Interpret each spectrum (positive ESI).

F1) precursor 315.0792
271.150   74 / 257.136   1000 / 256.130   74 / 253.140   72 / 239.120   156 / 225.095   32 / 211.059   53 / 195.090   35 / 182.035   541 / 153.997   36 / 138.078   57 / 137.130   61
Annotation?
Best ion formula, uncertain: C10H16N2NaO8+. A better scan would help confirm this. Much of the strong signal is not assigned to this ion. Observed at 176 s.

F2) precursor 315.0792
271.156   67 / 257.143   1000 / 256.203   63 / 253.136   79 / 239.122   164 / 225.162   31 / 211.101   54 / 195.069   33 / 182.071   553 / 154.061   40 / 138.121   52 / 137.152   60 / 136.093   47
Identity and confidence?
Best ion formula, uncertain: C10H16N2NaO8+. A better scan would help confirm this. Much of the strong signal is not assigned to this ion. Observed at 169 s.

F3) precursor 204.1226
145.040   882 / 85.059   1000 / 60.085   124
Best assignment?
Best ion formula, uncertain: C9H18NO4+. A better scan would help confirm this. Much of the strong signal is not assigned to this ion. Observed at 169 s.

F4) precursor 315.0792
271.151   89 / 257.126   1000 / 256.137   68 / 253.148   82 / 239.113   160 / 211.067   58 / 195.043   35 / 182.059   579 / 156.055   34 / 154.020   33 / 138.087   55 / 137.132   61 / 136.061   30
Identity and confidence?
Best ion formula, uncertain: C10H16N2NaO8+. A better scan would help confirm this. Much of the strong signal is not assigned to this ion. Observed at 173 s.

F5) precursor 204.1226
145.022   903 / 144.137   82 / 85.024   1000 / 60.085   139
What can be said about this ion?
Best ion formula, uncertain: C9H18NO4+. A better scan would help confirm this. Much of the strong signal is not assigned to this ion. Observed at 172 s.

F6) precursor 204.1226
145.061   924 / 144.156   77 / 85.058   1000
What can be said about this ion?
Best ion formula, uncertain: C9H18NO4+. A better scan would help confirm this. Much of the strong signal is not assigned to this ion. Observed at 171 s.

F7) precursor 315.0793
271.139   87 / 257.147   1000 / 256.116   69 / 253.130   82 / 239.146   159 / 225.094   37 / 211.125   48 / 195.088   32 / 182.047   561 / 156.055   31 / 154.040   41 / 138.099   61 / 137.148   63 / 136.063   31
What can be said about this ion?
Best ion formula, uncertain: C10H16N2NaO8+. A better scan would help confirm this. Much of the strong signal is not assigned to this ion. Observed at 177 s.

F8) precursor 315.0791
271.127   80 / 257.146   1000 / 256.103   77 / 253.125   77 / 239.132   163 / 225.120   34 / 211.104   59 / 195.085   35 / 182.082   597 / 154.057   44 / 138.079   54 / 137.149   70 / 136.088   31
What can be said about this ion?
Best ion formula, uncertain: C10H16N2NaO8+. A better scan would help confirm this. Much of the strong signal is not assigned to this ion. Observed at 171 s.

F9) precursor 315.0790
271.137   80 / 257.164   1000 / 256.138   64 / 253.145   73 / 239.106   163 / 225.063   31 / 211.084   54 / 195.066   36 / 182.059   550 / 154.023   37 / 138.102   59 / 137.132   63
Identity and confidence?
Best ion formula, uncertain: C10H16N2NaO8+. A better scan would help confirm this. Much of the strong signal is not assigned to this ion. Observed at 172 s.

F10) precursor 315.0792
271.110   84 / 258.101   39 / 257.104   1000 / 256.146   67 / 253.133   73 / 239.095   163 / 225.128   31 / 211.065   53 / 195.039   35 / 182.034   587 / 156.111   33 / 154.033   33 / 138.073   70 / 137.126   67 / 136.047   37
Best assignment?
Best ion formula, uncertain: C10H16N2NaO8+. A better scan would help confirm this. Much of the strong signal is not assigned to this ion. Observed at 168 s.

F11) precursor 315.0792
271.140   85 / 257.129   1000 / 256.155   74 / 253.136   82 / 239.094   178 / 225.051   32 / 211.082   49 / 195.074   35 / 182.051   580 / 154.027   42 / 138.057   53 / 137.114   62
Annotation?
The ion is C10H16N2NaO8+. A better scan would help confirm this. Much of the strong signal is not assigned to this ion. Observed at 175 s.

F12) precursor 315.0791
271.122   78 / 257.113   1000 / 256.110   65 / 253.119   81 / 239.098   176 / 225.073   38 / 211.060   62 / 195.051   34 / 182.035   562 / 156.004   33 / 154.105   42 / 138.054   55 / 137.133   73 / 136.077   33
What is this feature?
Best ion formula, uncertain: C10H16N2NaO8+. A better scan would help confirm this. Much of the strong signal is not assigned to this ion. Observed at 170 s.

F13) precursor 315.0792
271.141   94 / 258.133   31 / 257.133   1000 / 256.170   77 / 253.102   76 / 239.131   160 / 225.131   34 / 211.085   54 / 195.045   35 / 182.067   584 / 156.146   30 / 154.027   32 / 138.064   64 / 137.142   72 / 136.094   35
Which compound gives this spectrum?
Best ion formula, uncertain: C10H16N2NaO8+. A better scan would help confirm this. Much of the strong signal is not assigned to this ion. Observed at 174 s.

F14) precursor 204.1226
145.058   972 / 144.175   73 / 85.064   1000 <C5H9O+>
Best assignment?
Best ion formula, uncertain: C9H18NO4+. A better scan would help confirm this. Estimated probability 0.71. Observed at 169 s.

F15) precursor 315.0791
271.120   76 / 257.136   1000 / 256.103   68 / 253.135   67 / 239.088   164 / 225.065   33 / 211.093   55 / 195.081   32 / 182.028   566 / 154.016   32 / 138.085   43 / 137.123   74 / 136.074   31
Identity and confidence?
Best ion formula, uncertain: C10H16N2NaO8+. A better scan would help confirm this. Much of the strong signal is not assigned to this ion. Observed at 176 s.

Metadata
Organism or sample type: Homo sapiens
MS platform: LTQ Orbitrap Velos (Thermo Scientific)
Study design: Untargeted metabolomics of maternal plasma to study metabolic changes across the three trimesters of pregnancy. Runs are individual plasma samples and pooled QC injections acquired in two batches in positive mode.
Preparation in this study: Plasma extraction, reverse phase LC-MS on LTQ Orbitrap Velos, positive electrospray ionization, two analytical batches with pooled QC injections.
Sample metadata: material: maternal plasma
Title: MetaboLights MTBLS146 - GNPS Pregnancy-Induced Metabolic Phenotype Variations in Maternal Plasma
Keywords: Homo sapiens
Repository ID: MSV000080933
